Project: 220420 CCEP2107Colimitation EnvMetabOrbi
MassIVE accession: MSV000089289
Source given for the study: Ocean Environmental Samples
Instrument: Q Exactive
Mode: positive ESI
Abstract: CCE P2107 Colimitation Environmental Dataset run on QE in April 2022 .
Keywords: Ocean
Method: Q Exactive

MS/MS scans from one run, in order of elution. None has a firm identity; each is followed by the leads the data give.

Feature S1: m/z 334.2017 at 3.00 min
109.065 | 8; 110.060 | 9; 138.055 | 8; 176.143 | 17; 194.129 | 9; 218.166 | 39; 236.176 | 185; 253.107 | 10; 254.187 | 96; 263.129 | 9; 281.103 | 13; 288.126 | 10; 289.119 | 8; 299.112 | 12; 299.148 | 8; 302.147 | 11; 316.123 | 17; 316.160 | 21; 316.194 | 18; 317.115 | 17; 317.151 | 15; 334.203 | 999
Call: Ion formula probably C19H28NO4+. This scan alone may not settle the call.

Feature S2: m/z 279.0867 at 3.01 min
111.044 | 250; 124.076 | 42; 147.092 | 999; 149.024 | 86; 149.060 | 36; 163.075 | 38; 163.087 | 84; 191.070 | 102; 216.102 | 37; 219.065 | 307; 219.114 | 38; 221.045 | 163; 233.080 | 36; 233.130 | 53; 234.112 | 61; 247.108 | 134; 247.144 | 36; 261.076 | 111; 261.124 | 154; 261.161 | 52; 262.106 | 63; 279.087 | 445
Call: Ion formula probably C14H15O6+.

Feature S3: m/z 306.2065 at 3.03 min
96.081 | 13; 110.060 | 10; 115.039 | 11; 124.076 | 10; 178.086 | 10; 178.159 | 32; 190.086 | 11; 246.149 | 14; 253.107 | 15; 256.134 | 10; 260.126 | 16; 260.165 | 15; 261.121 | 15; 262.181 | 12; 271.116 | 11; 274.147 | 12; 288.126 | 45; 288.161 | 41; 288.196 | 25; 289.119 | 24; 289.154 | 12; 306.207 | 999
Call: Mass differences fit H2O to 288.196, C2H6O to 260.165. Fragments with one fitting formula: 124.076 C7H10NO+, 115.039 C5H7O3+, 110.060 C6H8NO+, 96.081 C6H10N+.
